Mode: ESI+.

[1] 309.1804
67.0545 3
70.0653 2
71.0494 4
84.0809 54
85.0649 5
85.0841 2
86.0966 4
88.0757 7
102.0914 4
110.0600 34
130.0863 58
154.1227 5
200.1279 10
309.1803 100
Tentative composition C16H25N2O4+. Confidence 0.81. RT 30 s.
Fragment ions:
- 67.0545 = C5H7+
- 70.0653 = C4H8N+
- 71.0494 = C4H7O+
- 84.0809 = C5H10N+
- 85.0649 = C5H9O+
- 86.0966 = C5H12N+
- 88.0757 = C4H10NO+
- 102.0914 = C5H12NO+
- 110.0600 = C6H8NO+
- 130.0863 = C6H12NO2+
- 154.1227 = C9H16NO+
- 200.1279 = C10H18NO3+
- 309.1803 = C16H25N2O4+ precursor

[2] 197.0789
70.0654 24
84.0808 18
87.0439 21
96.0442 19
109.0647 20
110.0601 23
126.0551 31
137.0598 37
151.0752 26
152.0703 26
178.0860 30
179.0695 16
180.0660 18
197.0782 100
Neutral losses: H2O to 179.0695. By mass alone: 152.0703 C8H10NO2+, 126.0551 C6H8NO2+, 109.0647 C7H9O+, 87.0439 C4H7O2+. No formula scored well. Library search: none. RT 30 s.

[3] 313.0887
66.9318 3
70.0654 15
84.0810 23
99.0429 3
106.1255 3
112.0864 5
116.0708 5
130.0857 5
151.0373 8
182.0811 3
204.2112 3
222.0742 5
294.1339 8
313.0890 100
Neutral losses: C6H10O5 to 151.0373. By mass alone: 112.0864 C5H10N3+, 84.0810 C5H10N+, 70.0654 C4H8N+. Often a marker: 84.0810 (lysine or pipecolate immonium), 70.0654 (proline immonium); isomers are possible. No formula scored well. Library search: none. RT 30 s.

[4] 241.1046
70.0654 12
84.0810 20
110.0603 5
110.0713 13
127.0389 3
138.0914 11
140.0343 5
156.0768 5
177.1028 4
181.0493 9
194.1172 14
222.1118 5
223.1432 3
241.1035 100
By mass alone: 156.0768 C6H10N3O2+, 138.0914 C8H12NO+, 110.0713 C5H8N3+, 110.0603 C6H8NO+, 84.0810 C5H10N+, 70.0654 C4H8N+. Often a marker: 110.0713 (histidine immonium), 84.0810 (lysine or pipecolate immonium), 70.0654 (proline immonium); isomers are possible. No formula scored well. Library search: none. RT 31 s.

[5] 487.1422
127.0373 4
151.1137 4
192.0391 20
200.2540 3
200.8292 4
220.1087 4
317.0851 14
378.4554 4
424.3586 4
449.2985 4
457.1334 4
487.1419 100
Tentatively COc1cc(OC2OC(COC3OCC(O)(CO)C3O)C(O)C(O)C2O)cc(OC)c1O or a related isomer (C19H28O13, [M+Na]+). Confidence 0.63. RT 32 s.
Fragment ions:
- 127.0373 = C4H8NaO3+
- 192.0391 = C8H9NaO4+•
- 220.1087 = C13H16O3+•
- 317.0851 = C11H18NaO9+
- 487.1419 = C19H28NaO13+ precursor
Chance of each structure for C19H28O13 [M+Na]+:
- COc1cc(OC2OC(COC3OCC(O)(CO)C3O)C(O)C(O)C2O)cc(OC)c1O 13%
- COc1cc(OC2OC(COC3COC(O)(CO)C3O)C(O)C(O)C2O)cc(OC)c1O 6%
- COc1cc(OC2OC(COC3OCC(O)(CO)C3O)C(O)C(O)C2O)cc(O)c1OC 5%
- COc1cc(OC2OC(COC3OCC(O)C(O)C3O)C(O)C(O)C2O)cc(OC)c1O (in silico) 5%
- not listed 71%

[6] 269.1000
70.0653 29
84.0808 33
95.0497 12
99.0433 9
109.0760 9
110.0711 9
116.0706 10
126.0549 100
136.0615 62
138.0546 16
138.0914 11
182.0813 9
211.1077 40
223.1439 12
By mass alone: 138.0914 C8H12NO+, 138.0546 C7H8NO2+, 136.0615 C5H6N5+, 126.0549 C6H8NO2+, 116.0706 C5H10NO2+, 110.0711 C5H8N3+, 109.0760 C6H9N2+, 95.0497 C6H7O+, 84.0808 C5H10N+, 70.0653 C4H8N+. Often a marker: 136.0615 (protonated adenine), 84.0808 (lysine or pipecolate immonium), 70.0653 (proline immonium); isomers are possible. No formula scored well. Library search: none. RT 33 s.

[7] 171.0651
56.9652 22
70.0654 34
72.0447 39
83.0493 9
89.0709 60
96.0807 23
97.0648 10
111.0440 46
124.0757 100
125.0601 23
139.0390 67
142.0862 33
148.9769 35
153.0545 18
Neutral losses: H2O to 153.0545, CH4O to 139.0390, CH2O2 to 125.0601, C2H4O2 to 111.0440. By mass alone: 153.0545 C8H9O3+, 139.0390 C7H7O3+, 125.0601 C7H9O2+, 111.0440 C6H7O2+, 97.0648 C6H9O+, 89.0709 C3H9N2O+, 83.0493 C5H7O+. No formula scored well. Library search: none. RT 33 s.

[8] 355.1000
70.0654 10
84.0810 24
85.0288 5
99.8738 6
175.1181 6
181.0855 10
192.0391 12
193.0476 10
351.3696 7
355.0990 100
Neutral losses: C6H10O5 to 193.0476. By mass alone: 85.0288 C4H5O2+, 84.0810 C5H10N+, 70.0654 C4H8N+. Often a marker: 84.0810 (lysine or pipecolate immonium), 70.0654 (proline immonium); isomers are possible. No formula scored well. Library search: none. RT 34 s.

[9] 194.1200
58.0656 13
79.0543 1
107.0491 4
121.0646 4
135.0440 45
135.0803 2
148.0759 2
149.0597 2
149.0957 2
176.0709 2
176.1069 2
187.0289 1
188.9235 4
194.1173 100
Ion C11H16NO2+, likely [M+H]+ of C11H15NO2; structure open. Confidence 0.87. RT 34 s.
Fragment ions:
- 58.0656 = C3H8N+
- 107.0491 = C7H7O+ (loss of C4H9NO)
- 121.0646 = C8H9O+ (loss of C3H7NO)
- 135.0440 = C8H7O2+ (loss of C3H9N)
- 148.0759 = C9H10NO+ (loss of C2H6O)
- 149.0597 = C9H9O2+ (loss of C2H7N)
- 176.1069 = C11H14NO+ (loss of H2O)
- 194.1173 = C11H16NO2+ precursor
Chance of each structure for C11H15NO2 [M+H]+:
- Butyl 4-aminobenzoate, CCCCOC(=O)c1ccc(N)cc1 29%
- pentyl pyridine-4-carboxylate, CCCCCOC(=O)c1ccncc1 7%
- not listed 64%

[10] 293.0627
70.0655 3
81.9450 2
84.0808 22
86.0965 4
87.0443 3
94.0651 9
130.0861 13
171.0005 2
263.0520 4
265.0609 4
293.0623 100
Neutral losses: CH2O to 263.0520. By mass alone: 130.0861 C6H12NO2+, 87.0443 C4H7O2+, 86.0965 C5H12N+, 84.0808 C5H10N+, 70.0655 C4H8N+. Often a marker: 86.0965 (leucine or isoleucine immonium), 84.0808 (lysine or pipecolate immonium); isomers are possible. No formula scored well. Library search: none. RT 34 s.

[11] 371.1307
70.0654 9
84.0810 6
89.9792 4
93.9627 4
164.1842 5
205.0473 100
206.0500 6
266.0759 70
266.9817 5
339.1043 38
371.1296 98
Neutral losses: CH4O to 339.1043. By mass alone: 84.0810 C5H10N+, 70.0654 C4H8N+. No formula scored well. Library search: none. RT 35 s.

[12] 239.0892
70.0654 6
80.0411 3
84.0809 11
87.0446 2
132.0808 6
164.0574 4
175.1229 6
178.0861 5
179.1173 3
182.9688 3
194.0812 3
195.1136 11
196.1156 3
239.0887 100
Neutral losses: C2H5NO2 to 164.0574. By mass alone: 132.0808 C9H10N+, 87.0446 C4H7O2+, 84.0809 C5H10N+, 70.0654 C4H8N+. Often a marker: 84.0809 (lysine or pipecolate immonium), 70.0654 (proline immonium); isomers are possible. No formula scored well. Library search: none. RT 35 s.

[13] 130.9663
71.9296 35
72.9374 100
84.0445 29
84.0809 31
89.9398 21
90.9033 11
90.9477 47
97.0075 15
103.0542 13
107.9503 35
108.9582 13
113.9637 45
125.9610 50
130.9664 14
Likely inorganic or metal-containing ion. Confidence 0.80. RT 36 s.

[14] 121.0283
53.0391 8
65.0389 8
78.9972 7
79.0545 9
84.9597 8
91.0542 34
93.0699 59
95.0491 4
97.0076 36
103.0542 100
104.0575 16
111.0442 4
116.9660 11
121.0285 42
Composition C7H5O2+; not identified further. RT 36 s.

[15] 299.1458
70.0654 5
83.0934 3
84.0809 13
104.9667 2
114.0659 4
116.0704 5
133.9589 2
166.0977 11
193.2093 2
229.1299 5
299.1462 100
By mass alone: 166.0977 C8H12N3O+, 116.0704 C5H10NO2+, 114.0659 C4H8N3O+, 84.0809 C5H10N+, 70.0654 C4H8N+. Often a marker: 84.0809 (lysine or pipecolate immonium), 70.0654 (proline immonium); isomers are possible. Ranked ion formulas (unconfirmed): C11H19N6O4+ (score 0.49, explains 71%). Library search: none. RT 36 s.

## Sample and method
Organism or sample type: Homo sapiens
MS platform: Q Exactive
Sample metadata: treatment: sleep restriction/sleep loss; extract: ethanol-water (9:1); method: C18 reverse phase, positive mode, Q Exactive; time: visit 2; material: stool
Study: ONR Primary - Stool
